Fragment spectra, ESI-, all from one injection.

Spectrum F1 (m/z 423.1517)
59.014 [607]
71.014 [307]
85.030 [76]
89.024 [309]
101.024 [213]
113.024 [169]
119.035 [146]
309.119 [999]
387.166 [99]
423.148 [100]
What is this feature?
Formula candidates: C17H27O12- (score 0.76, explains 84%). Under C17H27O12-: assigned ions: 309.119 C12H21O9-, 119.035 C4H7O4-, 113.024 C5H5O3-, 101.024 C4H5O3-, 89.024 C3H5O3-, 85.030 C4H5O2-, 71.014 C3H3O2-, 59.014 C2H3O2-. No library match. CE 27.5.

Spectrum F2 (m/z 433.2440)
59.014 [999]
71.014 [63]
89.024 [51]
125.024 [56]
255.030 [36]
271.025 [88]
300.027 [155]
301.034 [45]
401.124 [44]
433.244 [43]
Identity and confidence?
Ion formula probably C21H37O9-. CE 27.5.
Peaks: 59.014: C2H3O2-; 71.014: C3H3O2-; 89.024: C3H5O3-; 125.024: C6H5O3-; 433.244: C21H37O9- precursor

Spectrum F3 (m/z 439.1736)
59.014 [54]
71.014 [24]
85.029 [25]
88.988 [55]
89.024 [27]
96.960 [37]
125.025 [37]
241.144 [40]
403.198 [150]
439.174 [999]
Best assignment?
Mass differences fit HCl to 403.198. Small ions: 125.025 C6H5O3-, 89.024 C3H5O3-, 85.029 C4H5O2-, 71.014 C3H3O2-, 59.014 C2H3O2-. Often a marker: 89.024 (lactate); isomers are possible. No confident formula. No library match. CE 27.5.

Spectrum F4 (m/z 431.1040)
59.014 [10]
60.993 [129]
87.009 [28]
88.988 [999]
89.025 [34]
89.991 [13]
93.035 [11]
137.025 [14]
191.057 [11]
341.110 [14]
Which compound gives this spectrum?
Formula candidates: C14H23O15- (score 0.77, explains 95%); C27H15N2O4- (score 0.21, explains 91%). Under C14H23O15-: fragments: 88.988 C2HO4-, 60.993 CHO3-. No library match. CE 27.5.

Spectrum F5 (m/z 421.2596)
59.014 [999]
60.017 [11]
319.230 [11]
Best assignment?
C24H37O6-; most likely C24H38O6 as [M-H]-. No structure assigned. CE 27.5.
Peaks: 59.014: C2H3O2-

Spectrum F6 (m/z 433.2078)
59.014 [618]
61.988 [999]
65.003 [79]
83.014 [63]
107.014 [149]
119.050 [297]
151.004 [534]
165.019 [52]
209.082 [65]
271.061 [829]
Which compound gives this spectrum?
The ion is C20H33O10-. Some main peaks are unassigned, so the spectrum may be mixed. CE 27.5.

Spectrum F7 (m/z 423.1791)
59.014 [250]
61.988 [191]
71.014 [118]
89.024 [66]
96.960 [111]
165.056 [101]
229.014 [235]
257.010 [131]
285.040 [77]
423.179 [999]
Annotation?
Small ions: 89.024 C3H5O3-, 71.014 C3H3O2-, 59.014 C2H3O2-. Often a marker: 89.024 (lactate); isomers are possible. No confident formula. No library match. CE 27.5.

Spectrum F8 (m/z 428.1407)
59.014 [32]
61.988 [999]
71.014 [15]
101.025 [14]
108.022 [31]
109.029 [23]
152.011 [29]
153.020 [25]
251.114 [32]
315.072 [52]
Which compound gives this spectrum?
Formula candidates: C15H26NO13- (score 0.90, explains 92%). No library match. CE 27.5.

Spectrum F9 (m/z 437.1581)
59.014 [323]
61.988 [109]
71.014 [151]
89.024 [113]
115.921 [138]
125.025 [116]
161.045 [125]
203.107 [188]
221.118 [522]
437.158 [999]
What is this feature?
Ion formula probably C19H30ClO9-. CE 27.5.
Peaks: 59.014: C2H3O2-; 71.014: C3H3O2-; 89.024: C3H5O3-; 125.025: C6H5O3-; 161.045: C6H9O5-; 203.107: C13H15O2-; 221.118: C13H17O3-; 437.158: C19H30ClO9- precursor

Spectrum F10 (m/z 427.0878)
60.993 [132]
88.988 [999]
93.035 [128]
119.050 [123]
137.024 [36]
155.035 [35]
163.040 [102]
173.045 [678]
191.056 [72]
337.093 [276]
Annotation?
Ion formula probably C18H19O12-. CE 27.5.
Peaks: 60.993: CHO3-; 88.988: C2HO4-; 93.035: C6H5O-; 119.050: C8H7O-; 163.040: C9H7O3-; 173.045: C7H9O5-; 191.056: C7H11O6-; 337.093: C16H17O8-

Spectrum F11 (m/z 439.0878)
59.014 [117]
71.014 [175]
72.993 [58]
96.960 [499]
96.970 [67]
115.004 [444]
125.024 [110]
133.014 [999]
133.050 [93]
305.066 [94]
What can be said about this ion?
Small ions: 125.024 C6H5O3-, 115.004 C4H3O4-, 72.993 C2HO3-, 71.014 C3H3O2-, 59.014 C2H3O2-. No confident formula. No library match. CE 27.5.

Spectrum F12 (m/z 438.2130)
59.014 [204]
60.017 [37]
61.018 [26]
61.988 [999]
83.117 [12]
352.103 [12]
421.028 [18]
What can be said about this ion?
Small ions: 59.014 C2H3O2-. Formula candidates: C22H32NO8- (score 0.77, explains 67%). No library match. CE 27.5.

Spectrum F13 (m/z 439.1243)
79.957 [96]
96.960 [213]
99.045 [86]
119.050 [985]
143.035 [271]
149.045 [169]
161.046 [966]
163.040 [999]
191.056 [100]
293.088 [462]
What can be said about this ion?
C20H23O11-; most likely C20H24O11 as [M-H]-. No structure assigned. CE 27.5.
Peaks: 99.045: C5H7O2-; 119.050: C8H7O-; 143.035: C6H7O4-; 149.045: C5H9O5-; 161.046: C6H9O5-; 163.040: C9H7O3-; 191.056: C7H11O6-; 293.088: C11H17O9-

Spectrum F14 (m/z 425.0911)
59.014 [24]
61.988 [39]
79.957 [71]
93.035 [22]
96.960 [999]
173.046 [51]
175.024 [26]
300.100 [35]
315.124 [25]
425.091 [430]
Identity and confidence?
Formula candidates: C19H21O9S- (score 0.74, explains 90%). The first would be C19H22O9S as [M-H]-. Under C19H21O9S-: peaks explained: 173.046 C7H9O5-, 96.960 HO4S-. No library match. CE 27.5.

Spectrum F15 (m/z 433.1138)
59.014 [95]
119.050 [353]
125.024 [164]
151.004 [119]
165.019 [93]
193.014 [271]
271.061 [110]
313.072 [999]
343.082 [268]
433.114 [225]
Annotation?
[M-H]- of C21H22O10; probably 8-C-Glucosylnaringenin, O=C1CC(c2ccc(O)cc2)Oc2c1c(O)cc(O)c2C1OC(CO)C(O)C(O)C1O or a near isomer. Class: Flavonoids. CE 27.5.
Possible structures for C21H22O10 [M-H]- (probability): Hemiphloin, O=C1CC(c2ccc(O)cc2)Oc2cc(O)c(C3OC(CO)C(O)C(O)C3O)c(O)c21, p=0.17; 8-C-Glucosylnaringenin, O=C1CC(c2ccc(O)cc2)Oc2c1c(O)cc(O)c2C1OC(CO)C(O)C(O)C1O, p=0.13; none of these, p=0.70
Peaks: 59.014: C2H3O2-; 119.050: C8H7O-; 125.024: C6H5O3-; 165.019: C8H5O4-; 193.014: C9H5O5-; 271.061: C15H11O5-; 313.072: C17H13O6-; 343.082: C18H15O7-; 433.114: C21H21O10- precursor

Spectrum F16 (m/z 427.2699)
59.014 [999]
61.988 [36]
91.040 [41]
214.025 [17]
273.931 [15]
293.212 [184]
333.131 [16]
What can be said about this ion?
Ion formula probably C23H39O7-. CE 27.5.
Peaks: 59.014: C2H3O2-; 91.040: C3H7O3-

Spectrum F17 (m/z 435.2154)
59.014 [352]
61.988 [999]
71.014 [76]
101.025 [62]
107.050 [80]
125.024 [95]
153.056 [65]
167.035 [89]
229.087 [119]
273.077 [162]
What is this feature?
Small ions: 153.056 C8H9O3-, 125.024 C6H5O3-, 107.050 C7H7O-, 101.025 C4H5O3-, 71.014 C3H3O2-, 59.014 C2H3O2-. No confident formula. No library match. CE 27.5.

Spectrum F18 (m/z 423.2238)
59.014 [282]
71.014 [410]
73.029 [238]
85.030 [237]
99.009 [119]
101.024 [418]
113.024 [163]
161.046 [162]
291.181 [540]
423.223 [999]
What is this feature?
Tentatively CCCCCCCCOC1OC(COC2OCC(O)C(O)C2O)C(O)C(O)C1O or a related isomer (C19H36O10, [M-H]-). Class: Fatty Acyls. CE 27.5.
Peaks: 59.014: C2H3O2-; 71.014: C3H3O2-; 73.029: C3H5O2-; 85.030: C4H5O2-; 99.009: C4H3O3-; 101.024: C4H5O3-; 113.024: C5H5O3-; 161.046: C6H9O5-; 291.181: C14H27O6-; 423.223: C19H35O10- precursor

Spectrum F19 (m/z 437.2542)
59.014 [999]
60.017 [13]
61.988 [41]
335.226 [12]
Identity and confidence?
C24H37O7-; most likely C24H38O7 as [M-H]-. No structure assigned. CE 27.5.
Possible structures for C22H34O5 [M+CH3COO]- (probability): vitexilactone, CC(=O)OC1CC(C)C(O)(CCC2=CC(=O)OC2)C2(C)CCCC(C)(C)C12, p=0.10; none of these, p=0.90
Peaks: 59.014: C2H3O2-

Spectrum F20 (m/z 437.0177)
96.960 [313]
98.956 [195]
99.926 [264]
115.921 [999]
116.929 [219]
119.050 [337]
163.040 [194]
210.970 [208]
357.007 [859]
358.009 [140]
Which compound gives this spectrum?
No confident formula. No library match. CE 27.5.

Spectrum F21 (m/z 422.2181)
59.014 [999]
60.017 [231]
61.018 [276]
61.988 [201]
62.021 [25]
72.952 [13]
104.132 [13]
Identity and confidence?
Ion formula probably C22H32NO7-. CE 27.5.
Peaks: 59.014: C2H3O2-

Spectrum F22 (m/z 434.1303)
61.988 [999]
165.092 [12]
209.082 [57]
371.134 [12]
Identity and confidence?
Ion formula probably C17H24NO12-. CE 27.5.
Peaks: 209.082: C11H13O4-

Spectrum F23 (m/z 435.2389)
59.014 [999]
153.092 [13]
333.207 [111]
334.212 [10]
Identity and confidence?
C24H35O7-; most likely C24H36O7 as [M-H]-. No structure assigned. Class: Prenol lipids. CE 27.5.
Peaks: 59.014: C2H3O2-; 333.207: C20H29O4-

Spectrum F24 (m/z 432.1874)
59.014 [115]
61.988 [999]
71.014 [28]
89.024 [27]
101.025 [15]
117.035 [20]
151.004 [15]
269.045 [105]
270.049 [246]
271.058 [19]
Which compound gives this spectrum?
Ion formula probably C19H30NO10-. CE 27.5.
Peaks: 59.014: C2H3O2-

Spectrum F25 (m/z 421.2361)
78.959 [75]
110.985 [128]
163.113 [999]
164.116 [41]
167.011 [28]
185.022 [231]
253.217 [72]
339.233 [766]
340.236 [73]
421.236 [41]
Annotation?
A weak lead: LPA 17:1, C20H39O7P, [M-H]-. This spectrum alone may not be enough to confirm it. CE 27.5.
Peaks: 78.959: O3P-; 110.985: CH4O4P-; 163.113: C11H15O-; 185.022: C4H10O6P-; 253.217: C16H29O2-; 421.236: C20H38O7P- precursor

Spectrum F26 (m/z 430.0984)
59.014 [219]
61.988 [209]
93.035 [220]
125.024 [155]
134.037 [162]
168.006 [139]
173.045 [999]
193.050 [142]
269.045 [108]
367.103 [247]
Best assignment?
Formula candidates: C17H20NO12- (score 0.70, explains 92%). Under C17H20NO12-: fragments: 193.050 C10H9O4-, 173.045 C7H9O5-, 125.024 C6H5O3-, 93.035 C6H5O-, 59.014 C2H3O2-. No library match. CE 27.5.

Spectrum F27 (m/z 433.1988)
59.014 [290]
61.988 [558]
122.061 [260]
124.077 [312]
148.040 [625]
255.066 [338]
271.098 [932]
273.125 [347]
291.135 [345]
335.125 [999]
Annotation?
Ion formula probably C22H29N2O7-. CE 27.5.
Peaks: 59.014: C2H3O2-; 122.061: C7H8NO-; 124.077: C7H10NO-; 148.040: C8H6NO2-; 255.066: C15H11O4-; 271.098: C16H15O4-; 273.125: C15H17N2O3-; 291.135: C15H19N2O4-; 335.125: C16H19N2O6-

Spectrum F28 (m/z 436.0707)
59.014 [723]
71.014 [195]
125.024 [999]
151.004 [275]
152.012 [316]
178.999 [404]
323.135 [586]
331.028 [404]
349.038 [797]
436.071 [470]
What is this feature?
Small ions: 125.024 C6H5O3-, 71.014 C3H3O2-, 59.014 C2H3O2-. Formula candidates: C21H15N3O6P- (score 0.14, explains 89%). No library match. CE 27.5.

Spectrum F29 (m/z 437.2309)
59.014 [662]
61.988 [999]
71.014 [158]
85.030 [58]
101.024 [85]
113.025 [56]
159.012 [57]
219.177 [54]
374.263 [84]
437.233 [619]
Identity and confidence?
Small ions: 113.025 C5H5O3-, 101.024 C4H5O3-, 85.030 C4H5O2-, 71.014 C3H3O2-, 59.014 C2H3O2-. No confident formula. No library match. CE 27.5.

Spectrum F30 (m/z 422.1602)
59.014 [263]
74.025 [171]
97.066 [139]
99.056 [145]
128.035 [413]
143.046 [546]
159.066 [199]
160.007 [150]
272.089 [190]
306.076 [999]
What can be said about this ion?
C16H28N3O8S-; most likely C16H29N3O8S as [M-H]-. No structure assigned. Class: Carboxylic acids and derivatives. CE 27.5.
Peaks: 59.014: C2H3O2-; 74.025: C2H4NO2-; 97.066: C6H9O-; 99.056: C4H7N2O-; 128.035: C5H6NO3-; 143.046: C5H7N2O3-; 159.066: C7H11O4-; 160.007: C5H6NO3S-; 272.089: C10H14N3O6-; 306.076: C10H16N3O6S-

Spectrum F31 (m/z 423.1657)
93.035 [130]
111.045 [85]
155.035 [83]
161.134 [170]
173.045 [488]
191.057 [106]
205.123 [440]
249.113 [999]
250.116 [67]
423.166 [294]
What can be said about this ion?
Formula candidates: C21H27O9- (score 0.89, explains 88%). The first would be C21H28O9 as [M-H]-. Under C21H27O9-: fragments: 249.113 C14H17O4-, 205.123 C13H17O2-, 191.057 C7H11O6-, 173.045 C7H9O5-, 161.134 C12H17-, 155.035 C7H7O4-, 111.045 C6H7O2-, 93.035 C6H5O-. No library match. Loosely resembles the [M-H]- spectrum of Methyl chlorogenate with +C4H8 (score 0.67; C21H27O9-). CE 27.5.

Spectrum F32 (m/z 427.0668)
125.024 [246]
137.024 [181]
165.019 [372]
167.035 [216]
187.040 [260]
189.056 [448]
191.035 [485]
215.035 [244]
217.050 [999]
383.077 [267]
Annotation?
Tentatively Theaflavic acid, O=C(O)c1cc(O)c(=O)c2c(O)c(O)cc(C3Oc4cc(O)cc(O)c4CC3O)c2c1 or a related isomer (C21H16O10, [M-H]-). CE 27.5.
Possible structures for C21H16O10 [M-H]- (probability): Theaflavic acid, O=C(O)c1cc(O)c(=O)c2c(O)c(O)cc(C3Oc4cc(O)cc(O)c4CC3O)c2c1, p=0.32; O=COc1cc(=O)c(O)c2c(O)c(O)cc(C3Oc4cc(O)cc(O)c4CC3O)c2c1, p=0.03; none of these, p=0.65
Peaks: 125.024: C6H5O3-; 137.024: C7H5O3-; 165.019: C8H5O4-; 167.035: C8H7O4-; 187.040: C11H7O3-; 189.056: C11H9O3-; 191.035: C10H7O4-; 215.035: C12H7O4-; 217.050: C12H9O4-; 383.077: C20H15O8-

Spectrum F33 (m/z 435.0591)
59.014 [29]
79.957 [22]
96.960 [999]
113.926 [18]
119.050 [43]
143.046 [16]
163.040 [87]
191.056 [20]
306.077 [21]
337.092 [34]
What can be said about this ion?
Ion formula probably C16H19O12S-. CE 27.5.
Peaks: 96.960: HO4S-; 119.050: C8H7O-; 163.040: C9H7O3-

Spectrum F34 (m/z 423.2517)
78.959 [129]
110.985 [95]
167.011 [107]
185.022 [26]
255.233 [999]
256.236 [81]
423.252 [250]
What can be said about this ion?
Tentatively CCCCCCCCCCCCCCCC(=O)OCC(O)COP(=O)(O)OC or a related isomer (C20H41O7P, [M-H]-). Class: Glycerophospholipids. CE 27.5.
Possible structures for C20H41O7P [M-H]- (probability): CCCCCCCCCCCCCCCC(=O)OCC(O)COP(=O)(O)OC, p=0.56; CCCCCCCCCCCCCCCC(=O)OC(CO)COP(=O)(O)OC (in silico), p=0.04; (2-methoxy-3-phosphonooxypropyl) hexadecanoate, CCCCCCCCCCCCCCCC(=O)OCC(COP(=O)(O)O)OC, p=0.04; none of these, p=0.36
Peaks: 78.959: O3P-; 110.985: CH4O4P-; 167.011: C4H8O5P-; 255.233: C16H31O2-; 423.252: C20H40O7P- precursor

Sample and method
Study organism: Biancaea decapetala
MS platform: Q Exactive
Title: Reference metabolome of Biancaea decapetala, several tissues, redundant spectra removed
